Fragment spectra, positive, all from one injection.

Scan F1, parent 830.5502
146.982	31
184.073	100
283.015	6 <C15H8O4P+>
304.090	23
318.108	11 <C13H21NO6P+>
363.102	9
376.117	8
388.185	9 <C18H31NO6P+>
416.215	7
489.352	9 <C30H49O5+>
500.309	13
505.352	8 <C30H49O6+>
572.328	8
645.479	15
651.529	10
687.625	6
769.478	9
775.519	8
What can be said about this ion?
Ion formula probably C44H81NO11P+. It comes off at 11.6 min.

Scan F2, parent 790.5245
109.099	3
146.978	4
155.003	3
184.066	100
185.069	13
186.073	4
265.243	5
267.255	4
339.275	5
341.289	6
352.269	9 <C17H38NO6+>
354.281	3
603.509	9 <C35H72O5P+>
604.512	4
605.523	85 <C35H74O5P+>
606.527	41
607.530	9
787.573	3
What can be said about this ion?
Ion C41H77NO11P+, likely [M+H]+ of C41H76NO11P; structure open. It comes off at 11.7 min.

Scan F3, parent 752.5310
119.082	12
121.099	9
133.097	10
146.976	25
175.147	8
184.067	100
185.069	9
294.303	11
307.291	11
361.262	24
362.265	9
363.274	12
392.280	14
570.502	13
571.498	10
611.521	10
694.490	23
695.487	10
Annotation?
Ion formula probably C41H75N3O7P+. It comes off at 11.9 min.

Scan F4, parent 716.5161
95.085	3
109.101	2
121.100	2
123.118	2
137.131	4 <C10H17+>
184.072	12
237.218	3
239.234	4
263.235	6 <C18H31O+>
265.250	4
280.262	2
306.276	3
313.270	4
337.268	4
575.498	100 <C37H67O4+>
576.503	39
577.507	11
578.509	3
Best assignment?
Composition C39H75NO8P+; not identified further. This scan alone may not settle the call. It comes off at 12.0 min.

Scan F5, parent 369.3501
95.086	25 <C7H11+>
105.071	26 <C8H9+>
107.086	39 <C8H11+>
109.103	44
119.086	31 <C9H11+>
133.100	43 <C10H13+>
135.117	42 <C10H15+>
145.098	22
147.116	100 <C11H15+>
149.132	19 <C11H17+>
159.117	15 <C12H15+>
161.131	53 <C12H17+>
175.146	35
189.164	26 <C14H21+>
201.164	20 <C15H21+>
215.178	22 <C16H23+>
243.211	14 <C18H27+>
369.352	29 <precursor>
Identity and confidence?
[M+H-2H2O]+ of C27H48O2; a weak lead is 5beta-cholestane-3alpha,7alpha-diol, CC(C)CCCC(C)C1CCC2C3C(O)CC4CC(O)CCC4(C)C3CCC12C or something close to it. Class: Steroids and steroid derivatives. It comes off at 12.1 min.
Ranked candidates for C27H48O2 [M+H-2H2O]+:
  5-beta-cholestan-3-beta,6-beta-diol, CC(C)CCCC(C)C1CCC2C3CC(O)C4CC(O)CCC4(C)C3CCC12C: 0.13
  CC(C)CCCC(C)C1CCC2C3CCC4CC(O)CC(O)C4(C)C3CCC12C: 0.06
  5beta-cholestane-3alpha,7alpha-diol, CC(C)CCCC(C)C1CCC2C3C(O)CC4CC(O)CCC4(C)C3CCC12C: 0.05
  5alpha-Hydroxycholesterol, CC(C)CCCC(C)C1CCC2C3CCC4(O)CC(O)CCC4(C)C3CCC12C: 0.05
  something else: 0.71

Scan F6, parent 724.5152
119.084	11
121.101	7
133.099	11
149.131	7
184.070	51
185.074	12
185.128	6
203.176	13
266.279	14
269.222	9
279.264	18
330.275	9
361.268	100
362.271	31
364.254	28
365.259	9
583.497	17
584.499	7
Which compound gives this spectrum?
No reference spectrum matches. No confident formula. Precursor loses C2H8NO4P to 583.497. By mass alone: 121.101 C9H13+. It comes off at 12.2 min.

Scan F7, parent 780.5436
109.101	3
146.981	86 <C2H5NaO4P+>
147.985	3
184.072	100
185.074	4
361.271	5
389.301	3
465.232	4
575.497	22
576.500	10
577.502	3
597.478	48
598.482	19
599.491	3
721.471	36 <C39H71NaO8P+>
722.472	15
723.476	3
780.542	45 <precursor>
Annotation?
Ion formula probably C42H80NNaO8P+. This ion alone may not settle the call. It comes off at 12.2 min.

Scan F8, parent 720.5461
95.085	2
119.085	4 <C9H11+>
121.099	3
129.074	2
133.100	3
171.113	2
175.149	3
184.072	100
185.075	5
203.177	8
266.280	3
269.223	3
279.264	7
361.269	37
364.257	13
577.511	4
583.501	6
720.546	4 <precursor>
What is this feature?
Ion C39H79NO8P+, likely [M+H]+ of C39H78NO8P; structure open. It comes off at 12.2 min.

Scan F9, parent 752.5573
133.104	12
146.983	18 <C4H4O4P+>
184.073	100
266.285	13 <C18H36N+>
279.272	14
361.273	40 <C23H37O3+>
362.271	17
364.261	12
387.290	77 <C25H39O3+>
388.292	19
389.300	14
392.296	18 <C27H38NO+>
393.294	10
549.486	16 <C35H65O4+>
571.467	14
609.517	10
611.545	10
695.461	16
Identity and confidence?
Ion formula probably C43H79NO7P+. It comes off at 12.3 min.

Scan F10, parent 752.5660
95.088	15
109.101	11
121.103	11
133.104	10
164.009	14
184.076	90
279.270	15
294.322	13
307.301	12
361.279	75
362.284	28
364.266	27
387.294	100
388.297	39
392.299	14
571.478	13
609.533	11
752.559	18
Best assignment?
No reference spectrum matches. No confident formula. By mass alone: 109.101 C8H13+. It comes off at 12.3 min.

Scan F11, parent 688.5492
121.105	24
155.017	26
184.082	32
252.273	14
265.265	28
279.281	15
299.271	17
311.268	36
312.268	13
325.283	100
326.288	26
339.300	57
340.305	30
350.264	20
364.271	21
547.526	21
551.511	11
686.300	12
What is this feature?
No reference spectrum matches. No confident formula. Precursor loses C2H8NO4P to 547.526. It comes off at 12.5 min.

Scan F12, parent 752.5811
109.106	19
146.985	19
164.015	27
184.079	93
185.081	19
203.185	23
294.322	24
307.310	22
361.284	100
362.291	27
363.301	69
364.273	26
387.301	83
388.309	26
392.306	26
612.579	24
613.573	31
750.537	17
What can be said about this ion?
Ion formula probably C47H78NO6+. It comes off at 12.5 min.

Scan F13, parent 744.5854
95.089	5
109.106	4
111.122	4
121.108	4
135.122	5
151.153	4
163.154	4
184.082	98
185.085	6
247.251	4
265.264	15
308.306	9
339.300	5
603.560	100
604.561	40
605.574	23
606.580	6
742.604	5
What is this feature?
Ion C42H83NO7P+, likely [M+H]+ of C42H82NO7P; structure open. It comes off at 12.7 min.

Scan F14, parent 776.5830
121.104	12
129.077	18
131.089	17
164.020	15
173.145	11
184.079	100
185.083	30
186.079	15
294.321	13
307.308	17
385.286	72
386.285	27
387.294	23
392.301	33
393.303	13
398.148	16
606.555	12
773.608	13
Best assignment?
Ion formula probably C42H83NO9P+. This scan alone may not settle the call. It comes off at 12.7 min.

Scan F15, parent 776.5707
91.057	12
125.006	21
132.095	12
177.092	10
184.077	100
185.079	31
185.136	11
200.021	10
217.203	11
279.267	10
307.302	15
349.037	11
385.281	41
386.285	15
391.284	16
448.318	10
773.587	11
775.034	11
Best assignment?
Ion formula probably C42H83NO9P+. This scan alone may not settle the call. It comes off at 12.8 min.

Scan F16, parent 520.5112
112.997	8
121.102	6 <C9H13+>
219.064	5
227.164	6
236.238	7 <C16H30N+>
252.271	18
256.263	6 <C16H34NO+>
264.269	100 <C18H34N+>
264.327	5
265.271	10
266.278	6
282.283	14
284.288	7
288.901	6
322.346	6 <C22H44N+>
338.233	6
361.131	7
518.029	6
Best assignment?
Ion formula probably C34H66NO2+. Class: Sphingolipids. It comes off at 12.8 min.

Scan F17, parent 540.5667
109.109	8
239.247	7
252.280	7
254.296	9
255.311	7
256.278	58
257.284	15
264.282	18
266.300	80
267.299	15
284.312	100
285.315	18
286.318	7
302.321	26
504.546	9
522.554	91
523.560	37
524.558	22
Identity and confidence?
Ion formula probably C35H74NO2+. Much of the strong signal is not assigned to this ion. It comes off at 12.9 min.

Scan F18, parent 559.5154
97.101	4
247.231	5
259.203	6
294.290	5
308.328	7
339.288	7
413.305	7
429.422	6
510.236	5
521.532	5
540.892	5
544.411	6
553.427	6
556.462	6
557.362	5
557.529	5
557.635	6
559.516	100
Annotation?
Composition C34H68N2NaO2+; not identified further. This ion alone may not settle the call. It comes off at 13.2 min.

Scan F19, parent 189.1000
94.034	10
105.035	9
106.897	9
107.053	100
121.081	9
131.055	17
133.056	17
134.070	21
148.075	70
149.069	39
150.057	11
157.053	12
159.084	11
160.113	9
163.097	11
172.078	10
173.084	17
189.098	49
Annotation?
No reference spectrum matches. No confident formula. It comes off at 16.3 min.

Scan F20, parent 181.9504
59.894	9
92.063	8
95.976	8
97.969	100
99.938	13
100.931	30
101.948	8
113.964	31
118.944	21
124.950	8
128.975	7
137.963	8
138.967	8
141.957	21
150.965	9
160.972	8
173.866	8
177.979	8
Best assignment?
Likely inorganic or metal-containing ion. This scan alone may not settle the call. It comes off at 16.6 min.

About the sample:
Source: Homo sapiens
Acquired on: maXis
Material: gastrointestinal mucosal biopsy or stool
Method: organic extract, maXis
Title: Human dataset
Repository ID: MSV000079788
